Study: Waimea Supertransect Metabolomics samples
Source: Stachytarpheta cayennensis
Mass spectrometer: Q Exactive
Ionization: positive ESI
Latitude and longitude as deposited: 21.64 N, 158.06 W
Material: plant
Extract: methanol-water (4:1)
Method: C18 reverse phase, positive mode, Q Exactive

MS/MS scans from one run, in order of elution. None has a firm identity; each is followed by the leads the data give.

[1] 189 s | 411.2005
85.0289, 9 (C4H5O2+)
119.0857, 6 (C9H11+)
135.0804, 6 (C9H11O+)
147.0805, 5 (C10H11O+)
159.1167, 10 (C12H15+)
161.0959, 15 (C11H13O+)
161.1324, 5 (C12H17+)
171.1165, 5 (C13H15+)
173.0960, 10 (C12H13O+)
174.1038, 14 (C12H14O+•)
175.1116, 8 (C12H15O+)
177.1273, 8 (C12H17O+)
185.1321, 4 (C14H17+)
187.1116, 9 (C13H15O+)
189.1272, 100 (C13H17O+)
201.1271, 17 (C14H17O+)
213.1271, 16 (C15H17O+)
219.1376, 10 (C14H19O2+)
231.0626, 7
231.1376, 17 (C15H19O2+)
249.1482, 42 (C15H21O3+)
411.1985, 18 (C21H31O8+ (precursor))
Result: C21H31O8+; most likely C21H30O8 as [M+H]+. No structure assigned. Estimated probability 0.77.

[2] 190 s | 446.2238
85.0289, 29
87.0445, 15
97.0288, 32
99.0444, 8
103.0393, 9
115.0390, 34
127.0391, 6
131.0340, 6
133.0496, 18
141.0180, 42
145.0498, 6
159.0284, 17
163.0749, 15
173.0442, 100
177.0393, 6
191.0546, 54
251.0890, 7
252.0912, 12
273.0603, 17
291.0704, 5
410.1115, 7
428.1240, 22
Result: Fragments with one fitting formula: 145.0498 C6H9O4+, 131.0340 C5H7O4+, 127.0391 C6H7O3+, 115.0390 C5H7O3+, 103.0393 C4H7O3+, 99.0444 C5H7O2+, 97.0288 C5H5O2+, 87.0445 C4H7O2+, 85.0289 C4H5O2+.

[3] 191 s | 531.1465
85.0288, 3 (C4H5O2+)
97.0286, 2 (C5H5O2+)
105.0704, 2 (C8H9+)
140.0678, 13
141.0715, 6
173.0571, 6 (C9H10NaO2+)
175.0388, 2 (C10H7O3+)
195.0653, 4 (C10H11O4+)
217.0471, 16 (C10H10NaO4+)
229.1225, 4 (C15H17O2+)
231.1372, 2
232.1452, 2 (C15H20O2+•)
233.1527, 2
247.1321, 2
248.1353, 3
259.0555, 6
266.1477, 3
289.0679, 2 (C13H14NaO6+)
345.0940, 4 (C16H18NaO7+)
361.0897, 16 (C16H18NaO8+)
500.1280, 4 (C23H25NaO11+•)
531.1455, 100 (C24H28NaO12+ (precursor))
Result: Best ion formula, uncertain: C24H28NaO12+. This scan alone may not settle the call. Estimated probability 0.75.

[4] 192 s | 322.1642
85.0288, 2 (C4H5O2+)
87.0444, 2 (C4H7O2+)
97.0288, 4 (C5H5O2+)
115.0390, 2 (C5H7O3+)
130.0651, 1 (C9H8N+)
158.0600, 6 (C10H8NO+)
176.0703, 1 (C10H10NO2+)
187.0064, 2
190.0860, 13 (C11H12NO2+)
191.0283, 2
195.0326, 1
205.0172, 7
208.0966, 16 (C11H14NO3+)
222.1127, 4 (C12H16NO3+)
237.0430, 3
249.0071, 3
255.0538, 1
263.0218, 1
267.0172, 2
281.0331, 2
290.1383, 7 (C16H20NO4+ loss of CH4O)
322.1645, 100 (C17H24NO5+ (precursor))
Result: Best ion formula, uncertain: C17H24NO5+. Estimated probability 0.60.

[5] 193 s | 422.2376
105.0702, 4 (C8H9+)
107.0858, 57 (C8H11+)
119.0856, 9 (C9H11+)
151.0752, 42 (C9H11O2+)
161.1323, 28 (C12H17+)
165.0909, 8 (C10H13O2+)
179.1429, 15 (C12H19O+)
189.1272, 11 (C13H17O+)
207.1378, 100 (C13H19O2+)
211.0962, 5 (C11H15O4+)
225.1483, 14 (C13H21O3+)
Result: Best ion formula, uncertain: C19H36NO9+. This ion alone may not settle the call. Estimated probability 0.83.

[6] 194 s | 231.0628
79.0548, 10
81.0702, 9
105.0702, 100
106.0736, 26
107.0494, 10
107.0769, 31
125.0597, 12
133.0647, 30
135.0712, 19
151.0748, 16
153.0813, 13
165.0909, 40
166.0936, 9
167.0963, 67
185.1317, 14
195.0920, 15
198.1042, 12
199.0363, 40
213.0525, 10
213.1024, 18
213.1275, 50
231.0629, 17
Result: Best ion formula, uncertain: C11H12NaO4+. This scan alone may not settle the call. Much of the strong signal is not assigned to this ion.

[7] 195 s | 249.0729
143.0854, 7
157.1010, 13
170.1088, 10
171.1166, 7
185.1323, 17
195.1166, 4
198.1036, 26
199.0363, 64
201.1271, 13
203.0677, 11 (C10H12NaO3+ loss of CH2O2)
213.0519, 13
213.1271, 76
231.0625, 100 (C11H12NaO4+ loss of H2O)
231.1375, 26
249.0729, 17 (C11H14NaO5+ (precursor))
Result: Best ion formula, uncertain: C11H14NaO5+. This ion alone may not settle the call. Estimated probability 0.88.

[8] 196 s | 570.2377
165.0910, 7 (C10H13O2+)
189.0907, 4 (C12H13O2+)
193.0859, 4 (C11H13O3+)
211.0963, 22 (C11H15O4+)
219.1014, 21 (C13H15O3+)
249.1118, 100 (C14H17O4+)
Result: C23H40NO15+; most likely C23H36O15 as [M+NH4]+. No structure assigned. This scan alone may not settle the call. Estimated probability 0.89.

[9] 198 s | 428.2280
157.1010, 5 (C12H13+)
171.1166, 4 (C13H15+)
185.1323, 10 (C14H17+)
198.1037, 14 (C14H14O+•)
201.1271, 9 (C14H17O+)
213.1271, 100 (C15H17O+)
231.1376, 61 (C15H19O2+)
249.1481, 80 (C15H21O3+)
Result: [M+NH4]+ of C21H30O8; a weak lead is Pteroside D, Cc1cc2c(c(C)c1CCOC1OC(CO)C(O)C(O)C1O)C(=O)C(C)(C)C2O or something close to it. Estimated probability 0.50.
Structure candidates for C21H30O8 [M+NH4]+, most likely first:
- Pteroside D, Cc1cc2c(c(C)c1CCOC1OC(CO)C(O)C(O)C1O)C(=O)C(C)(C)C2O, p=31%
- Pteroside A, Cc1cc2c(c(C)c1CCOC1OC(CO)C(O)C(O)C1O)C(=O)C(C)(CO)C2, p=24%
- Cc1cc2c(c(CO)c1CCOC1OC(CO)C(O)C(O)C1O)C(=O)C(C)C2C, p=4%
- none of these, p=41%

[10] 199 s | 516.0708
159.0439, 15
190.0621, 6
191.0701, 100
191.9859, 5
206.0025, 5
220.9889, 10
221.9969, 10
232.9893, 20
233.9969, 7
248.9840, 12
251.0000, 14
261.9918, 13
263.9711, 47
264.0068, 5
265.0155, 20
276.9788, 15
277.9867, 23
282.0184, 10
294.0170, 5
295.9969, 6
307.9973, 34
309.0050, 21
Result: Likely metal adduct ion. Estimated probability 0.53.

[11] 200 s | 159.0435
76.9337, 5
77.0392, 7 (C6H5+ loss of C4H2O2)
79.0547, 8
88.9688, 11
89.9404, 5
90.9482, 8
95.0495, 21
103.0545, 77 (C8H7+ loss of C2O2)
107.9506, 11
117.9597, 16
125.9610, 4
128.9508, 53
131.0491, 100 (C9H7O+ loss of CO)
135.9453, 22
146.9615, 9
149.0594, 11
153.9557, 5
159.0439, 87 (C10H7O2+ (precursor))
Result: Best ion formula, uncertain: C10H7O2+. Estimated probability 0.76.

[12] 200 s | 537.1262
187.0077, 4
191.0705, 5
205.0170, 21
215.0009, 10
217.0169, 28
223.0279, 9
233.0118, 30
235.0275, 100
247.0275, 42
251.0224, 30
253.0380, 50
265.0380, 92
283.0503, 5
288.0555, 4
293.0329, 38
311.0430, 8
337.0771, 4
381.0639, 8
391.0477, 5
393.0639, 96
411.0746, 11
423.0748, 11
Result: Tentative formulas, best first: C21H29O14S+ (score 0.40, explains 95%).

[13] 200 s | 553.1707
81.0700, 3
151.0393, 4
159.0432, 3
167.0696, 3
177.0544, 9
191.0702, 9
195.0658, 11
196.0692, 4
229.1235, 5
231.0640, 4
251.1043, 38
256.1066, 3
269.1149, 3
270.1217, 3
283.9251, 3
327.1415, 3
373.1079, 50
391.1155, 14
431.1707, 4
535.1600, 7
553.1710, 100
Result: Neutral losses: H2O to 535.1600, C6H12O6 to 373.1079. Fragments with one fitting formula: 81.0700 C6H9+.

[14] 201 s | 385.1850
95.0859, 7 (C7H11+)
97.0288, 24 (C5H5O2+)
105.0703, 7 (C8H9+)
107.0856, 5 (C8H11+)
119.0858, 8 (C9H11+)
121.1013, 5 (C9H13+)
123.0805, 22 (C8H11O+)
133.0651, 4 (C9H9O+)
133.1009, 6 (C10H13+)
147.1167, 7 (C11H15+)
149.0959, 22 (C10H13O+)
151.0751, 25 (C9H11O2+)
161.1324, 22 (C12H17+)
165.1270, 11 (C11H17O+)
171.1164, 10 (C13H15+)
179.1432, 6 (C12H19O+)
189.1272, 80 (C13H17O+)
199.0365, 14
207.1377, 100 (C13H19O2+)
225.1482, 9 (C13H21O3+)
231.0625, 40
249.0727, 9
Result: C19H29O8+; most likely C19H28O8 as [M+H]+. No structure assigned. Estimated probability 0.75.

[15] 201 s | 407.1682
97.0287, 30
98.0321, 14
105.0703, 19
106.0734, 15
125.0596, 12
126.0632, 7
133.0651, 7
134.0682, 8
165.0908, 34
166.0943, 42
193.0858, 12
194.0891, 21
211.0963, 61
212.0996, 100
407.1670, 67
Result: Ion formula C19H28NaO8+; adduct and structure open. This ion alone may not settle the call.

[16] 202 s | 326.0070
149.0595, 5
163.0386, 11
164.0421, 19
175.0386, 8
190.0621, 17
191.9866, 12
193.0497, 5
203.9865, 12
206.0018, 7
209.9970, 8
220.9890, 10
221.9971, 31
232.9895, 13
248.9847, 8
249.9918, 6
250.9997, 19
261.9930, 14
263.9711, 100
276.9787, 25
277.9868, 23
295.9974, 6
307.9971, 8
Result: Likely metal adduct ion. Estimated probability 0.72.

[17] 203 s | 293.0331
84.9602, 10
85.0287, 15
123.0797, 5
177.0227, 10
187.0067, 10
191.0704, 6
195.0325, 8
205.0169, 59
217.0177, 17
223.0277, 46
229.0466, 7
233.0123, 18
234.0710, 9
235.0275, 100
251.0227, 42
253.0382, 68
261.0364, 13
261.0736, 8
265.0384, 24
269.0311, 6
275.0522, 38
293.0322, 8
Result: Neutral losses: CO to 265.0384, C2H2O to 251.0227, C2H4O2 to 233.0123. Fragments with one fitting formula: 85.0287 C4H5O2+.

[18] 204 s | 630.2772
85.0290, 6 (C4H5O2+)
107.0490, 8 (C7H7O+)
145.0648, 6 (C10H9O+)
167.0702, 100 (C9H11O3+)
173.0594, 29 (C11H9O2+)
181.0498, 7 (C9H9O4+)
181.0858, 12 (C10H13O3+)
187.0750, 13 (C12H11O2+)
190.0626, 6
199.0750, 8 (C13H11O2+)
205.0856, 56 (C12H13O3+)
217.0855, 45 (C13H13O3+)
219.1017, 6 (C13H15O3+)
231.1012, 34 (C14H15O3+)
235.0958, 7
247.0956, 12
265.1071, 6 (C14H17O5+)
330.1107, 9
351.1228, 7
383.1487, 40
385.1645, 20
401.1589, 11
Result: [M+NH4]+ of C29H40O14; a weak lead is COc1cc(C(OC)C2COC(c3cc(OC)c(O)c(OC)c3)C2COC2OC(CO)C(O)C(O)C2O)cc(OC)c1O or something close to it. Likely class: Lignan glycosides. Estimated probability 0.52.
Structure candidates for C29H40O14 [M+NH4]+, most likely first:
- COc1cc(C(OC)C2COC(c3cc(OC)c(O)c(OC)c3)C2COC2OC(CO)C(O)C(O)C2O)cc(OC)c1O, p=41%
- COc1cc(C2OCC(C(OC)c3cc(OC)c(OC4OC(CO)C(O)C(O)C4O)c(OC)c3)C2CO)cc(OC)c1O (in silico), p=4%
- none of these, p=55%

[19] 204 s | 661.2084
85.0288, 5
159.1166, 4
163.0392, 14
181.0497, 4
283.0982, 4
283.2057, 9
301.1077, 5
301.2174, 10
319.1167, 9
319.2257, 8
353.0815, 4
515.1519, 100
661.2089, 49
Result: Tentative formulas, best first: C30H38NaO15+ (score 0.18, explains 92%); C34H40NaO8P2+ (score 0.12, explains 96%). Neutral losses: C6H10O4 to 515.1519. Fragments with one fitting formula: 85.0288 C4H5O2+.

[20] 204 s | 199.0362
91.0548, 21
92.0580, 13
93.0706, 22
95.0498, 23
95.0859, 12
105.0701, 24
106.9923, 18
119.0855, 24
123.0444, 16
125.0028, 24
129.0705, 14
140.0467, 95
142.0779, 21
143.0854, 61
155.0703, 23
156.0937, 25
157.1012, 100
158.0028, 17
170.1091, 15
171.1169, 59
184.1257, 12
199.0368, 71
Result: Best ion formula, uncertain: C10H8NaO3+. May be an in-source fragment.

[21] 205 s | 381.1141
93.0705, 5 (C7H9+)
98.9756, 6
104.9927, 7
143.0467, 100 (C8H8NaO+)
145.1008, 6 (C11H13+)
149.0593, 13 (C9H9O2+)
158.9965, 4
159.1172, 6 (C12H15+)
167.0704, 8 (C9H11O3+)
173.1324, 13 (C13H17+)
177.0543, 19 (C10H9O3+)
191.0704, 9 (C11H11O3+)
201.1641, 13
209.0811, 5 (C11H13O4+)
219.0179, 4
219.0625, 50 (C10H12NaO4+)
219.0996, 7 (C11H16NaO3+)
219.1746, 6
231.0622, 8 (C11H12NaO4+)
255.1200, 12
295.1119, 6
381.1174, 16 (C16H22NaO9+ (precursor))
Result: C16H22NaO9+; most likely C16H22O9 as [M+Na]+. No structure assigned. Estimated probability 0.80.

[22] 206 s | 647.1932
85.0289, 11 (C4H5O2+)
104.0330, 5
109.1020, 7 (C8H13+)
159.1163, 8 (C12H15+)
171.0305, 6
177.0543, 10 (C10H9O3+)
185.1322, 6 (C14H17+)
200.1353, 6
209.0799, 9
253.1801, 10 (C15H25O3+)
399.6996, 6
497.4021, 7
515.1526, 85 (C24H28NaO11+)
647.1931, 100 (C29H36NaO15+ (precursor))
Result: Best ion formula, uncertain: C29H36NaO15+. Estimated probability 0.76.
